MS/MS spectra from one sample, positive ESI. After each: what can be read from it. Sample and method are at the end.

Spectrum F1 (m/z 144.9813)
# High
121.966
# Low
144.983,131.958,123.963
Likely inorganic or metal-containing ion. (p = 0.80). tR 804 s.

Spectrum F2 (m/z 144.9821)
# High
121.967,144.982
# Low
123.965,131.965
Likely inorganic or metal-containing ion. (p = 0.80). tR 800 s.

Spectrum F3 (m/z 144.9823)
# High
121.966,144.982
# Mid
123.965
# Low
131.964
Likely inorganic or metal-containing ion. (p = 0.80). tR 813 s.

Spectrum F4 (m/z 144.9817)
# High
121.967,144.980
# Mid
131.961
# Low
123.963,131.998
Likely inorganic or metal-containing ion. (p = 0.80). tR 805 s.

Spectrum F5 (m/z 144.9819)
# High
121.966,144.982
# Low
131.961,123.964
Likely inorganic or metal-containing ion. (p = 0.80). tR 800 s.

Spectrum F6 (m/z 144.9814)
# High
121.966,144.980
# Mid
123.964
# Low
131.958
Likely inorganic or metal-containing ion. (p = 0.80). tR 808 s.

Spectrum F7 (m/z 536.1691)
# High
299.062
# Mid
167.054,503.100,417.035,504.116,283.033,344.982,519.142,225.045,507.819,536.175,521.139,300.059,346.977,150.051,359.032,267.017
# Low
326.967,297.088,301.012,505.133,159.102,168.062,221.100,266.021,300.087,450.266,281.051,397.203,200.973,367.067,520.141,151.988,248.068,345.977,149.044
Likely siloxane background ion. This scan alone may not settle the call. (p = 0.93). tR 812 s.

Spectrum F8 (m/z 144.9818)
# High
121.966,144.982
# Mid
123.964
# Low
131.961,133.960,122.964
Likely inorganic or metal-containing ion. (p = 0.80). tR 810 s.

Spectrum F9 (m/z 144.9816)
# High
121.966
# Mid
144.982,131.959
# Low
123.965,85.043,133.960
Likely inorganic or metal-containing ion. (p = 0.80). tR 809 s.

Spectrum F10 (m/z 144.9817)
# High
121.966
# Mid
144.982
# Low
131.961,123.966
Likely inorganic or metal-containing ion. (p = 0.80). tR 802 s.

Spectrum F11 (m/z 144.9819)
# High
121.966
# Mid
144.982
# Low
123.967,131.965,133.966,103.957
Likely inorganic or metal-containing ion. (p = 0.80). tR 801 s.

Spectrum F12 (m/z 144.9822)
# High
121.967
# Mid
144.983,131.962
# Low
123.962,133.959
Likely inorganic or metal-containing ion. (p = 0.80). tR 812 s.

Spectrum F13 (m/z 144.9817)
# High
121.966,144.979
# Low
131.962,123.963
Likely inorganic or metal-containing ion. (p = 0.80). tR 806 s.

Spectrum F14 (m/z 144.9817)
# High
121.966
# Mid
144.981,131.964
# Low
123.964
Likely inorganic or metal-containing ion. (p = 0.80). tR 803 s.

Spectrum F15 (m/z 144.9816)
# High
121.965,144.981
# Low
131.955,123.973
Likely inorganic or metal-containing ion. This scan alone may not settle the call. (p = 0.78). tR 807 s.

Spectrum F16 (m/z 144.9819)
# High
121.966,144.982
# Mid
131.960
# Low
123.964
Likely inorganic or metal-containing ion. (p = 0.80). tR 802 s.

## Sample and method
Instrument: maXis 4G
Sample metadata: run type: blank
Title: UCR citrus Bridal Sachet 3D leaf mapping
Tags: citrus, orange, HLB, greening, leaf
Repository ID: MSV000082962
